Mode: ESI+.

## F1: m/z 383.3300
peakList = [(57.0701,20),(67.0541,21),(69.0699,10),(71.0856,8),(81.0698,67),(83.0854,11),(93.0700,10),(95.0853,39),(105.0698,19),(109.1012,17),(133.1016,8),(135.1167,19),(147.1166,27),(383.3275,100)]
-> Ranked ion formulas (unconfirmed): C27H43O+ (90% of fragment height). Under C27H43O+: main product ions: 147.1166 C11H15+, 95.0853 C7H11+, 81.0698 C6H9+, 67.0541 C5H7+. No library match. tR 6.9 min.

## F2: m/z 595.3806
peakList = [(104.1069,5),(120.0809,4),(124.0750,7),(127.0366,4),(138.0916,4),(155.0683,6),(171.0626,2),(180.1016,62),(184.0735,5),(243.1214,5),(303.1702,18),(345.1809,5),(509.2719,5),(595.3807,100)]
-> The ion is C31H56NaO9+. Another ion of the same compound would help confirm this. tR 3.1 min.

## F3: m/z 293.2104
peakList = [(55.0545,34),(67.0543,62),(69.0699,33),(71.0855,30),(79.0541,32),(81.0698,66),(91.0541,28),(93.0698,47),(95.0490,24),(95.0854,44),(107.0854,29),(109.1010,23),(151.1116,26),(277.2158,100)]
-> Peaks explained: 93.0698 C7H9+, 81.0698 C6H9+, 67.0543 C5H7+. The ion is C18H29O3+. tR 3.3 min.

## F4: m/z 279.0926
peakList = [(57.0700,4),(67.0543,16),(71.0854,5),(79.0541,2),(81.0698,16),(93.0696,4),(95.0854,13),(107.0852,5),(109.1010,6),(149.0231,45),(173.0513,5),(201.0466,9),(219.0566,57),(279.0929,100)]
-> Neutral losses: C6H6 to 201.0466. Ion formula probably C18H16OP+. tR 4.5 min.

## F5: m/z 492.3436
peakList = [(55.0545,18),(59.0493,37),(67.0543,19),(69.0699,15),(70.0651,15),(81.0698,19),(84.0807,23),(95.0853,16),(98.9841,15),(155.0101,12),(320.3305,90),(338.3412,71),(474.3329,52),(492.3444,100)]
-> Neutral losses: H2O to 474.3329. Main product ions: 338.3412 C22H44NO+, 320.3305 C22H42N+. Likely the lipid LPE O-20:2 (C25H50NO6P, [M+H]+). tR 3.1 min.

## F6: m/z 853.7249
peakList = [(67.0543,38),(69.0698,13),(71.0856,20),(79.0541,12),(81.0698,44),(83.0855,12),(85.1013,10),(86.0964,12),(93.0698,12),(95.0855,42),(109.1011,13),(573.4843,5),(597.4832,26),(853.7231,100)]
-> Small ions: 109.1011 C8H13+, 95.0855 C7H11+, 86.0964 C5H12N+, 81.0698 C6H9+, 79.0541 C6H7+, 71.0856 C5H11+, 69.0698 C5H9+, 67.0543 C5H7+. No confident formula. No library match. tR 5.4 min.

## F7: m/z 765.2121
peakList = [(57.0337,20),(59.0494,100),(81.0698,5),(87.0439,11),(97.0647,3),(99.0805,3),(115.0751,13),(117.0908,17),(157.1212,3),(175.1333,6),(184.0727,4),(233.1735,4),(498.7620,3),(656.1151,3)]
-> Small ions: 117.0908 C6H13O2+, 115.0751 C6H11O2+, 87.0439 C4H7O2+, 81.0698 C6H9+, 59.0494 C3H7O+, 57.0337 C3H5O+. No confident formula. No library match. tR 4.4 min.

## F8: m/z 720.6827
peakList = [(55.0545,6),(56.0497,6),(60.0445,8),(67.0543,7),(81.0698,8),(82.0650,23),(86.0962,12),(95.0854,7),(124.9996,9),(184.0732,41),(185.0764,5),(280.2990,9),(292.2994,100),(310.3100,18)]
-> Small ions: 95.0854 C7H11+, 86.0962 C5H12N+, 82.0650 C5H8N+, 81.0698 C6H9+, 67.0543 C5H7+, 60.0445 C2H6NO+, 56.0497 C3H6N+, 55.0545 C4H7+. No confident formula. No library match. tR 5.3 min.

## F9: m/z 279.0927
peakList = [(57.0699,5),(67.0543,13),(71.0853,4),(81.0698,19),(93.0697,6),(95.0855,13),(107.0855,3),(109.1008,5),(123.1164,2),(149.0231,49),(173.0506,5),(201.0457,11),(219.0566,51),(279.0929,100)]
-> Neutral losses: C6H6 to 201.0457. Ion formula probably C18H16OP+. tR 5.3 min.

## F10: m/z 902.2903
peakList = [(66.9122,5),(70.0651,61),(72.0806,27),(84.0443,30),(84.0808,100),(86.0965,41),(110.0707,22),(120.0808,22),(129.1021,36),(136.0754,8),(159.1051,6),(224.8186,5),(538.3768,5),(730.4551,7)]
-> Small ions: 129.1021 C6H13N2O+, 120.0808 C8H10N+, 110.0707 C5H8N3+, 86.0965 C5H12N+, 84.0808 C5H10N+, 84.0443 C4H6NO+, 72.0806 C4H10N+, 70.0651 C4H8N+. No confident formula. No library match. tR 6.1 min.

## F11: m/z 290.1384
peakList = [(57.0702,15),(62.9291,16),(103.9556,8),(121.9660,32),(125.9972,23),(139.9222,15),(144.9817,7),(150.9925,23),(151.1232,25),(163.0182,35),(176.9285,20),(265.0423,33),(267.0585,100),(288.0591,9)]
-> Small ions: 151.1232 C9H15N2+, 57.0702 C4H9+. No confident formula. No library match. tR 5.7 min.

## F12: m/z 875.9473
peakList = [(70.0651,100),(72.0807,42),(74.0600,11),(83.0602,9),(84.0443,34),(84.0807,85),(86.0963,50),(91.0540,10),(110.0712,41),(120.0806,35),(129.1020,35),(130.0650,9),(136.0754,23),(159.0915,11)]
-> Small ions: 129.1020 C6H13N2O+, 120.0806 C8H10N+, 110.0712 C5H8N3+, 86.0963 C5H12N+, 84.0807 C5H10N+, 84.0443 C4H6NO+, 72.0807 C4H10N+, 70.0651 C4H8N+. No confident formula. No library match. tR 6.0 min.

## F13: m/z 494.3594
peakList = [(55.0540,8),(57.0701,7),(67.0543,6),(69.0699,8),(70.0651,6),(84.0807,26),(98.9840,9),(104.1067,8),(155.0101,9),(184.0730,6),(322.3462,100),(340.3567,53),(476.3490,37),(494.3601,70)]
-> Neutral losses: H2O to 476.3490. Peaks explained: 476.3490 C25H51NO5P+, 340.3567 C22H46NO+, 322.3462 C22H44N+, 84.0807 C5H10N+. Likely the lipid LPE O-20:1 (C25H52NO6P, [M+H]+). tR 3.2 min.

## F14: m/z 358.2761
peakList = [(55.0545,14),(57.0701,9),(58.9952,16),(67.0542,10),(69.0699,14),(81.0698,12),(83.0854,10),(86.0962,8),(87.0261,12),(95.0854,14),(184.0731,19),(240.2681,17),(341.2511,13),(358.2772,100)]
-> Small ions: 95.0854 C7H11+, 86.0962 C5H12N+, 83.0854 C6H11+, 81.0698 C6H9+, 69.0699 C5H9+, 67.0542 C5H7+, 57.0701 C4H9+, 55.0545 C4H7+. No confident formula. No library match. tR 3.5 min.

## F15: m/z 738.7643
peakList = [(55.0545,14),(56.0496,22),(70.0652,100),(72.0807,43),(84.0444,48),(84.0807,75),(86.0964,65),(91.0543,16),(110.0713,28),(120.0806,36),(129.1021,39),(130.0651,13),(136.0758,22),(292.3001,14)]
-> Small ions: 129.1021 C6H13N2O+, 120.0806 C8H10N+, 110.0713 C5H8N3+, 86.0964 C5H12N+, 84.0807 C5H10N+, 84.0444 C4H6NO+, 72.0807 C4H10N+, 70.0652 C4H8N+. No confident formula. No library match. tR 5.8 min.

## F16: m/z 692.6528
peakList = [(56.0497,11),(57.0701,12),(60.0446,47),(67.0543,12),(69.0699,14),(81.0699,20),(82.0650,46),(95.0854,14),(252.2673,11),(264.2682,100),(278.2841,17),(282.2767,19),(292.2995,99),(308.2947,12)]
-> Ranked ion formulas (unconfirmed): C44H86NO4+ (88% of fragment height). Under C44H86NO4+: peaks explained: 292.2995 C20H38N+, 264.2682 C18H34N+, 60.0446 C2H6NO+. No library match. tR 4.7 min.

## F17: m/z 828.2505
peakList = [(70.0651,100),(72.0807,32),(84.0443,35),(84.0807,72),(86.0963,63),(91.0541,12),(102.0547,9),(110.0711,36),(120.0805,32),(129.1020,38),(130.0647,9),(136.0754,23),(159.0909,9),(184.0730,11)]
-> Small ions: 129.1020 C6H13N2O+, 120.0805 C8H10N+, 110.0711 C5H8N3+, 86.0963 C5H12N+, 84.0807 C5H10N+, 84.0443 C4H6NO+, 72.0807 C4H10N+, 70.0651 C4H8N+. No confident formula. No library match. tR 5.8 min.

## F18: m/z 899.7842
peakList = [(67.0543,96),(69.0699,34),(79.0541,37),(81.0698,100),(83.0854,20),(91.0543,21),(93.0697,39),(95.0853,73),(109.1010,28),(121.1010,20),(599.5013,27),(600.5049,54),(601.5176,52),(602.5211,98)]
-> Ion formula probably C57H104NO6+. tR 4.1 min.

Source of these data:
Source: Mus musculus
Mass spectrometer: Q Exactive
Sample metadata: time: 12 days; stomach position: right; method: C8 reverse phase, positive ESI, Q Exactive Plus, ddMS2; material: stomach tissue; health: Chagas disease (infected)
Study: Mice GIMap Stomach Positive
Accession: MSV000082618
